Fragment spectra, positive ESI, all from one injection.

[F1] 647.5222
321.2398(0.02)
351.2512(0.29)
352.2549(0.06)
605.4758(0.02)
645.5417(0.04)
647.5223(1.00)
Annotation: Likely formula C38H72O6 ([M+Na]+, ion C38H72NaO6+). Estimated probability 0.70. Retention 8.2 min.
Peak assignments: 647.5223 = C38H72NaO6+ (precursor); 605.4758 = C35H66NaO6+ loss of C3H6; 321.2398 = C18H34NaO3+

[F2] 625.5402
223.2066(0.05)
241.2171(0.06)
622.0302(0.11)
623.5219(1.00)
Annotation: Ion formula probably C38H73O6+. Retention 8.2 min.

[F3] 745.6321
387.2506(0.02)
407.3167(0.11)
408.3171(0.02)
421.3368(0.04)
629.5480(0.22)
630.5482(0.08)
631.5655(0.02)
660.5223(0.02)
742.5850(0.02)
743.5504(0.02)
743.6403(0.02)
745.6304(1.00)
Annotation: Ion formula probably C45H86NaO6+. Estimated probability 0.51. Retention 8.2 min.
Peak assignments: 745.6304 = C45H86NaO6+ (precursor); 631.5655 = C41H75O4+ loss of C4H11NaO2; 629.5480 = C39H74NaO4+ loss of C6H12O2; 407.3167 = C25H43O4+

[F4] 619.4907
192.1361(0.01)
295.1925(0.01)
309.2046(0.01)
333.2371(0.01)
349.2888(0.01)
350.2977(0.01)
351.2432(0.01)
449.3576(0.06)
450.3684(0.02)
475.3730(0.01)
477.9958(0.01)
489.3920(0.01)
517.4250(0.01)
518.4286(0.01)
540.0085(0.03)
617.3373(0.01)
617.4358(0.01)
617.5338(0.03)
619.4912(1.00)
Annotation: Ion formula probably C36H68NaO6+. A better scan would help confirm this. Estimated probability 0.77. Retention 8.2 min.
Peak assignments: 619.4912 = C36H68NaO6+ (precursor); 517.4250 = C33H57O4+ loss of C3H11NaO2; 489.3920 = C29H54NaO4+ loss of C7H14O2; 475.3730 = C28H52NaO4+ loss of C8H16O2; 449.3576 = C26H50NaO4+ loss of C10H18O2; 309.2046 = C18H29O4+

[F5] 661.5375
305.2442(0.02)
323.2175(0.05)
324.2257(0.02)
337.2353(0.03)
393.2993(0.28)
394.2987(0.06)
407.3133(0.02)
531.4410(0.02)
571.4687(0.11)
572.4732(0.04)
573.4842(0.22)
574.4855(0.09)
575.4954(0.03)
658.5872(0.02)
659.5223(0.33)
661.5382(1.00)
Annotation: Ion formula probably C39H74NaO6+. A better scan would help confirm this. Estimated probability 0.69. Retention 8.3 min.
Peak assignments: 661.5382 = C39H74NaO6+ (precursor); 393.2993 = C24H41O4+; 323.2175 = C17H32NaO4+; 305.2442 = C18H34NaO2+

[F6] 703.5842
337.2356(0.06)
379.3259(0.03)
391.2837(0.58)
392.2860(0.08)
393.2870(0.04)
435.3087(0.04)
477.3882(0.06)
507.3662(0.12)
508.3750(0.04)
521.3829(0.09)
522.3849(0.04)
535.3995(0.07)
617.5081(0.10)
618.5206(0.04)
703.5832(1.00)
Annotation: Ion formula probably C42H80NaO6+. A better scan would help confirm this. Retention 8.3 min.

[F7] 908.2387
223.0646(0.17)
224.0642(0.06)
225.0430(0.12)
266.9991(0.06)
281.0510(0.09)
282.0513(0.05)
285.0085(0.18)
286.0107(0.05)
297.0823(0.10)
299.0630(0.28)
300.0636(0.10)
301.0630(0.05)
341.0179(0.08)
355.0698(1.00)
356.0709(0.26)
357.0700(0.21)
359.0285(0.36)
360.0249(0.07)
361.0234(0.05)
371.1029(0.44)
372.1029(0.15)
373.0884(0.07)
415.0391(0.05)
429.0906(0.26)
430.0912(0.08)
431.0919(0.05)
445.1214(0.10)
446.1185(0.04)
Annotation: Reads as siloxane background ion. Estimated probability 0.95. Retention 8.3 min.

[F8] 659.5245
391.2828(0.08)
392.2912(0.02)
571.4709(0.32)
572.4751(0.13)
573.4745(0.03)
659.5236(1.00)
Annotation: Ion formula probably C39H72NaO6+. A better scan would help confirm this. Estimated probability 0.62. Retention 8.3 min.

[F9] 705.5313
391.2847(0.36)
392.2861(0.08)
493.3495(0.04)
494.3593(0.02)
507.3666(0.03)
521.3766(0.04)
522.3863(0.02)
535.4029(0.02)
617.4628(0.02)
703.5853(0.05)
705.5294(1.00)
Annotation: Ion formula probably C40H74NaO8+. A better scan would help confirm this. Estimated probability 0.76. Retention 8.3 min.
Peak assignments: 705.5294 = C40H74NaO8+ (precursor); 391.2847 = C24H39O4+

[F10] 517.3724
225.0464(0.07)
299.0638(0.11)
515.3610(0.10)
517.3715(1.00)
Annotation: Reads as siloxane background ion. A better scan would help confirm this. Estimated probability 0.93. Retention 8.4 min.

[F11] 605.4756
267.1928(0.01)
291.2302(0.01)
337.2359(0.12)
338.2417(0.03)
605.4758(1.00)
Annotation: Ion formula probably C35H66NaO6+. Estimated probability 0.55. Retention 8.4 min.
Peak assignments: 605.4758 = C35H66NaO6+ (precursor); 267.1928 = C14H28NaO3+

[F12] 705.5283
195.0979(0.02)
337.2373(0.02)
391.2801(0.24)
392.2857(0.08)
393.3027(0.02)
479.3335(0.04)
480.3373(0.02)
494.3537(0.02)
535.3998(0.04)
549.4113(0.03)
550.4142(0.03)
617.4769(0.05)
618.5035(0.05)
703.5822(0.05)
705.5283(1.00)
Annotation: Ion formula probably C40H74NaO8+. Estimated probability 0.79. Retention 8.4 min.
Peak assignments: 705.5283 = C40H74NaO8+ (precursor); 535.3998 = C32H55O6+ loss of C8H19NaO2; 479.3335 = C26H48NaO6+; 391.2801 = C22H40NaO4+; 337.2373 = C20H33O4+; 195.0979 = C9H16NaO3+

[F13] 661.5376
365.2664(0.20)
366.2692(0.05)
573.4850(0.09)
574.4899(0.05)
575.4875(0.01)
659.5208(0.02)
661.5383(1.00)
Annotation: Ion formula probably C39H74NaO6+. Retention 8.4 min.

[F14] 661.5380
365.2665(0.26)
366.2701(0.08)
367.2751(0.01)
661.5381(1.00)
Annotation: Ion formula probably C39H74NaO6+. Estimated probability 0.51. Retention 8.5 min.

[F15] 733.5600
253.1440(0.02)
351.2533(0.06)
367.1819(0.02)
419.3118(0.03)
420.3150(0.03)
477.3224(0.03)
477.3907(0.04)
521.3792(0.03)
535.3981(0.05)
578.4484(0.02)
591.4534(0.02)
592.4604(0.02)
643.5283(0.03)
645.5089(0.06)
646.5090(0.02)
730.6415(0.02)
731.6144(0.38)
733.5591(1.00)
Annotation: Ion formula probably C42H78NaO8+. This ion alone may not settle the call. Retention 8.5 min.

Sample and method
Instrument: maXis
Preparation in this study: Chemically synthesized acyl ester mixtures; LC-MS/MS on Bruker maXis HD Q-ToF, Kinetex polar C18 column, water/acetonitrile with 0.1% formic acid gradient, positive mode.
Study design: Synthetic mixtures of acyl esters were made by esterification with fatty acids of different chain lengths and analysed by LC-MS/MS to create reference MS/MS spectra. These spectra support reverse metabolomics searches of public data. No biological comparison is designed.
Run type: standard
Method: LC-MS/MS, maXis Q-ToF, positive mode
Material: synthetic acyl ester mixture with fatty acid C4:0
Title: Synthetic mixtures of acyl esters
Keywords: acyl esters, lipid
Repository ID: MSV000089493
